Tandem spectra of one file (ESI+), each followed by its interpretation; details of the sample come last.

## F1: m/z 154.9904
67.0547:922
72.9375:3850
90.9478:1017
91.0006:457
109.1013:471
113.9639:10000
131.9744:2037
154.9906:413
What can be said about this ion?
Reads as inorganic or metal-containing ion. (p = 0.80). Elutes at 602 s.

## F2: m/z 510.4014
57.0340:10000 (C3H5O+)
59.0497:3918 (C3H7O+)
81.0701:545 (C6H9+)
92.0586:341
99.0804:1793 (C6H11O+)
101.0960:513 (C6H13O+)
104.1069:359
115.0756:1482 (C6H11O2+)
117.0914:790 (C6H13O2+)
129.8618:304
132.0508:327
133.0931:307
157.1225:5024 (C9H17O2+)
161.8795:315
175.1331:526 (C9H19O3+)
Which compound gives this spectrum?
C26H56NO8+; most likely C26H52O8 as [M+NH4]+. No structure assigned. (p = 0.73). Elutes at 605 s.
Chance of each structure for C26H52O8 [M+NH4]+: C=CCOCC(C)OCC(C)OCC(C)OCC(C)OCC(C)OCC(C)OCC(C)OCC (in silico), p=0.08; C=CCOC(C)COC(C)COC(C)COC(C)COC(C)COC(C)COC(C)COCC (in silico), p=0.04; other, p=0.88

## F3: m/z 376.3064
67.0547:6245 (C5H7+)
71.0860:2805 (C5H11+)
81.0701:5259 (C6H9+)
83.0857:2423 (C6H11+)
93.0705:3176 (C7H9+)
95.0858:3047 (C7H11+)
97.1014:3013 (C7H13+)
99.0806:2671 (C6H11O+)
107.0859:3118 (C8H11+)
109.1015:6719 (C8H13+)
111.0809:2021 (C7H11O+)
121.1014:2593 (C9H13+)
125.0965:3535 (C8H13O+)
133.1013:2563 (C10H13+)
135.0804:1669 (C9H11O+)
135.1172:3940 (C10H15+)
149.1328:6069 (C11H17+)
151.1121:1680 (C10H15O+)
155.1071:9839 (C9H15O2+)
159.1169:3215 (C12H15+)
173.1175:9536 (C9H17O3+)
177.1279:2081 (C12H17O+)
195.1382:10000 (C12H19O2+)
201.1492:7158 (C11H21O3+)
217.1436:2607 (C11H21O4+)
241.1780:4114
277.2167:7856 (C18H29O2+)
323.2571:2146
Identity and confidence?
Tentative composition C20H42NO5+. (p = 0.54). Elutes at 607 s.

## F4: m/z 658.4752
57.0341:10000 (C3H5O+)
59.0497:2029 (C3H7O+)
69.0701:432 (C5H9+)
81.0701:585 (C6H9+)
89.0600:714 (C4H9O2+)
97.0651:712 (C6H9O+)
99.0806:1962 (C6H11O+)
101.0961:456 (C6H13O+)
115.0756:2035 (C6H11O2+)
133.0863:478 (C6H13O3+)
157.1227:4663 (C9H17O2+)
604.6274:307
Which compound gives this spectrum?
C32H68NO12+; most likely C32H64O12 as [M+NH4]+. No structure assigned. (p = 0.85). Elutes at 607 s.

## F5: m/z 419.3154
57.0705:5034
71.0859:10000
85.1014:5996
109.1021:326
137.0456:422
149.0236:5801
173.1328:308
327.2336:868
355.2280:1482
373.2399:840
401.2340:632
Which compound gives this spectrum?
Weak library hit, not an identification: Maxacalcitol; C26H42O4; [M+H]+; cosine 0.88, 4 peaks. Formula candidates: C26H43O4+ (60% of fragment height). Top candidate: [M+H]+ of C26H42O4. Under C26H43O4+: main product ions: 149.0236 C8H5O3+, 85.1014 C6H13+, 71.0859 C5H11+, 57.0705 C4H9+. Elutes at 608 s.

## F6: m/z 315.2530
57.0704:1134 (C4H9+)
67.0546:4883 (C5H7+)
69.0702:1774 (C5H9+)
71.0860:2971 (C5H11+)
81.0702:7988 (C6H9+)
83.0858:2534 (C6H11+)
85.1014:2108 (C6H13+)
93.0698:1786 (C7H9+)
95.0857:9575 (C7H11+)
97.1014:1106 (C7H13+)
99.0806:3201 (C6H11O+)
107.0857:1228 (C8H11+)
109.1014:4065 (C8H13+)
113.0963:1696 (C7H13O+)
119.0857:1012 (C9H11+)
121.1013:1730 (C9H13+)
123.1169:2100 (C9H15+)
133.1013:1743 (C10H13+)
135.1172:1593 (C10H15+)
137.1327:2094 (C10H17+)
147.1170:2197 (C11H15+)
149.1328:1624 (C11H17+)
151.1487:1062 (C11H19+)
161.1329:1750 (C12H17+)
163.1484:940 (C12H19+)
173.1329:1266 (C13H17+)
261.2209:1476 (C18H29O+)
279.2322:10000 (C18H31O2+)
Which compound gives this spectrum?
C18H35O4+; most likely C18H34O4 as [M+H]+. No structure assigned. (p = 0.93). Elutes at 609 s.

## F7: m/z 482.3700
57.0341:10000 (C3H5O+)
59.0497:3347 (C3H7O+)
81.0704:430 (C6H9+)
97.0652:385
99.0806:1793 (C6H11O+)
101.0963:637 (C6H13O+)
115.0756:1625 (C6H11O2+)
117.0911:852 (C6H13O2+)
157.1226:4321 (C9H17O2+)
175.1330:342
215.1645:428 (C12H23O3+)
441.2988:400
Which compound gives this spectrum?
C24H52NO8+; most likely C24H48O8 as [M+NH4]+. No structure assigned. Likely class: Organooxygen compounds. (p = 0.88). Elutes at 609 s.
Chance of each structure for C24H48O8 [M+NH4]+: C=CCOCC(C)OCC(C)OCC(C)OCC(C)OCC(C)OCC(C)OCC(C)O (in silico), p=0.22; other, p=0.78

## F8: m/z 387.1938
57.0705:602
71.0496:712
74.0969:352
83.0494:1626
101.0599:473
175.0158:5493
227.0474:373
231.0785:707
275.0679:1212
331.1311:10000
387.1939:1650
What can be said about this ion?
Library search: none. Formula candidates: C19H32O6P+ (83% of fragment height). Precursor loses C4H8 to 331.1311. Small ions: 83.0494 C5H7O+, 71.0496 C4H7O+, 57.0705 C4H9+. Elutes at 612 s.

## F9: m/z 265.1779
67.0549:1024 (C5H7+)
69.0706:681 (C5H9+)
81.0704:1915 (C6H9+)
83.0861:539 (C6H11+)
85.0657:410 (C5H9O+)
95.0857:2432 (C7H11+)
109.1017:1326 (C8H13+)
121.1021:623 (C9H13+)
123.1172:687 (C9H15+)
135.1175:1014 (C10H15+)
141.1530:445
149.1331:710 (C11H17+)
247.2448:565
265.1779:10000 (precursor)
Which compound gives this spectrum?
Tentative composition C14H26NaO3+. (p = 0.59). Elutes at 618 s.

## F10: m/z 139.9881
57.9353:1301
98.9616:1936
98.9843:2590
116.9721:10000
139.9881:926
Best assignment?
Reads as inorganic or metal-containing ion. (p = 0.80). Elutes at 619 s.

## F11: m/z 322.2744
62.0606:10000 (C2H8NO+)
67.0547:644 (C5H7+)
79.0545:378
81.0702:1016 (C6H9+)
93.0700:653 (C7H9+)
95.0857:1082 (C7H11+)
107.0856:509 (C8H11+)
109.1013:440 (C8H13+)
121.1014:564 (C9H13+)
135.1170:404 (C10H15+)
163.1484:301
177.1640:353
243.2112:578 (C18H27+)
261.2217:599 (C18H29O+)
322.2744:1578 (precursor)
What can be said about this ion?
A weak lead: NAE 18:3, C20H35NO2, [M+H]+. (p = 0.98). Elutes at 620 s.

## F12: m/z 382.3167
58.0659:330
59.0499:1062 (C3H7O+)
87.0445:840 (C4H7O2+)
91.8874:458
103.0755:10000 (C5H11O2+)
181.9508:327
228.9118:302
277.1823:321
319.2237:321
382.3169:3057 (precursor)
Best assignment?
Tentative composition C19H44NO6+. (p = 0.59). Elutes at 621 s.
Chance of each structure for C19H40O6 [M+NH4]+: CCCCCCCCOCCOCCOCCOCCOCCOC, p=0.40; other, p=0.60

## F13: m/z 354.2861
59.0497:1729 (C3H7O+)
87.0444:797 (C4H7O2+)
103.0755:10000 (C5H11O2+)
154.1229:1270 (C9H16NO+)
172.1333:739 (C9H18NO2+)
196.1336:407
What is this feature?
C17H40NO6+; most likely C17H36O6 as [M+NH4]+. No structure assigned. Likely class: Organooxygen compounds. A better scan would help confirm this. (p = 0.84). Elutes at 621 s.
Chance of each structure for C17H36O6 [M+NH4]+: CCCCOCCOCCOCOCCOCCOCCCC, p=0.34; other, p=0.66

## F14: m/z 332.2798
67.0547:1770 (C5H7+)
69.0703:602 (C5H9+)
71.0859:1531 (C5H11+)
81.0702:2551 (C6H9+)
85.1014:1570 (C6H13+)
93.0700:502 (C7H9+)
95.0856:3044 (C7H11+)
99.0805:1425 (C6H11O+)
107.0856:604 (C8H11+)
109.1014:1194 (C8H13+)
113.0962:1594 (C7H13O+)
121.1016:731 (C9H13+)
123.1170:838 (C9H15+)
133.1013:1166 (C10H13+)
135.1169:475 (C10H15+)
137.1326:927 (C10H17+)
147.1171:938 (C11H15+)
149.1327:897 (C11H17+)
151.1486:458 (C11H19+)
163.1484:774 (C12H19+)
165.1275:492 (C11H17O+)
167.1432:485 (C11H19O+)
173.1325:619 (C13H17+)
181.1589:491 (C12H21O+)
243.2110:712 (C18H27+)
261.2216:1271 (C18H29O+)
279.2323:10000 (C18H31O2+)
297.2429:955 (C18H33O3+)
Which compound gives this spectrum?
C18H38NO4+; most likely C18H34O4 as [M+NH4]+. No structure assigned. (p = 0.98). Elutes at 622 s.

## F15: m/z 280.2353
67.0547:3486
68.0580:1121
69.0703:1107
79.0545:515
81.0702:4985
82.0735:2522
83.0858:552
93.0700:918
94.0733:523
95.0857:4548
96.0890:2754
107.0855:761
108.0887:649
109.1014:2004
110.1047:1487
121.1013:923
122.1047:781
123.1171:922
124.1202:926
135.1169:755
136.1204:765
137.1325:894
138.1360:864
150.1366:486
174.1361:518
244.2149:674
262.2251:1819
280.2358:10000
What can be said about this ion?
The ion is C18H31O2+. The selected precursor is its M+1 isotope peak. (p = 0.98). Elutes at 626 s.

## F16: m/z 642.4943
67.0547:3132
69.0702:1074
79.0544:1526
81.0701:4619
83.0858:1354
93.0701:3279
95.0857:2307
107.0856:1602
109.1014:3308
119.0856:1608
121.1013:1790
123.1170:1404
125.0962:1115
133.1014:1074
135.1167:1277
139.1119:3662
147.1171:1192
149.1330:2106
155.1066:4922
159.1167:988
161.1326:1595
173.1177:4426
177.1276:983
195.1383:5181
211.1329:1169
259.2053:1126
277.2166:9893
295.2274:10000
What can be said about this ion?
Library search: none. Formula candidates: C36H68NO8+ (100% of fragment height). Under C36H68NO8+: peaks explained: 295.2274 C18H31O3+, 277.2166 C18H29O2+, 259.2053 C18H27O+, 211.1329 C12H19O3+, 195.1383 C12H19O2+, 177.1276 C12H17O+, 173.1177 C9H17O3+, 161.1326 C12H17+, 159.1167 C12H15+, 155.1066 C9H15O2+, 149.1330 C11H17+, 147.1171 C11H15+, 139.1119 C9H15O+, 135.1167 C10H15+, 133.1014 C10H13+, 125.0962 C8H13O+, 123.1170 C9H15+, 121.1013 C9H13+, 119.0856 C9H11+, 109.1014 C8H13+, 107.0856 C8H11+, 95.0857 C7H11+, 93.0701 C7H9+, 83.0858 C6H11+, 81.0701 C6H9+, 79.0544 C6H7+, 69.0702 C5H9+, 67.0547 C5H7+. Elutes at 627 s.

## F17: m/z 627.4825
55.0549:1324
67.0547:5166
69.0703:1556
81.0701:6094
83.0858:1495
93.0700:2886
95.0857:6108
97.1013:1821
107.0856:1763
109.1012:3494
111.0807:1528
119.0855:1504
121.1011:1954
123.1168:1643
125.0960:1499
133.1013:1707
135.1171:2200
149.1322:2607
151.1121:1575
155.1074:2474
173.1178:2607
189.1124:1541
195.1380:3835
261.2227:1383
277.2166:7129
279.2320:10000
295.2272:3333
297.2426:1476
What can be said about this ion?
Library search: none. Formula candidates: C36H67O8+ (100% of fragment height). Top candidate: [M+H]+ of C36H66O8. Under C36H67O8+: fragments: 297.2426 C18H33O3+, 295.2272 C18H31O3+, 279.2320 C18H31O2+, 277.2166 C18H29O2+, 261.2227 C18H29O+, 195.1380 C12H19O2+, 189.1124 C9H17O4+, 173.1178 C9H17O3+, 155.1074 C9H15O2+, 151.1121 C10H15O+, 149.1322 C11H17+, 135.1171 C10H15+, 133.1013 C10H13+, 125.0960 C8H13O+, 123.1168 C9H15+, 121.1011 C9H13+, 119.0855 C9H11+, 111.0807 C7H11O+, 109.1012 C8H13+, 107.0856 C8H11+, 97.1013 C7H13+, 95.0857 C7H11+, 93.0700 C7H9+, 83.0858 C6H11+, 81.0701 C6H9+, 69.0703 C5H9+, 67.0547 C5H7+, 55.0549 C4H7+. Elutes at 627 s.

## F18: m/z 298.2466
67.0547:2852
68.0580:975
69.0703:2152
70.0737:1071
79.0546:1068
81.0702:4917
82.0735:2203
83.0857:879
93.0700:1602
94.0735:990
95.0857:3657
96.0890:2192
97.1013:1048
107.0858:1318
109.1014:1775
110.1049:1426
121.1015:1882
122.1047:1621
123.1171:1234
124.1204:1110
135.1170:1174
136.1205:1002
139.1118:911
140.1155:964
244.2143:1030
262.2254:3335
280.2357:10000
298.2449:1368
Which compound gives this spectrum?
The ion is C18H33O3+. The selected precursor is its M+1 isotope peak. Elutes at 628 s.

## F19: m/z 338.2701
62.0606:6504 (C2H8NO+)
71.0859:1871 (C5H11+)
81.0702:554 (C6H9+)
93.0701:408 (C7H9+)
95.0857:536 (C7H11+)
99.0806:1285 (C6H11O+)
107.0857:323
121.1014:419 (C9H13+)
135.1169:487 (C10H15+)
151.1121:414 (C10H15O+)
161.1328:410 (C12H17+)
179.1433:978 (C12H19O+)
222.1857:2087 (C14H24NO+)
240.1962:2482 (C14H26NO2+)
259.2059:385
277.2165:415 (C18H29O2+)
320.2589:10000 (C20H34NO2+)
321.2430:416 (C20H33O3+)
338.2707:1888 (precursor)
Best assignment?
Probably NAE 18:3;O, C20H35NO3, as [M+H]+. (p = 0.82). Elutes at 629 s.

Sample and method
MS platform: Q Exactive
Extract: methanol-water 4:1
Material: Burger
Method: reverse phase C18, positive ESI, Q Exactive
Title: Burger ingredients common human diet
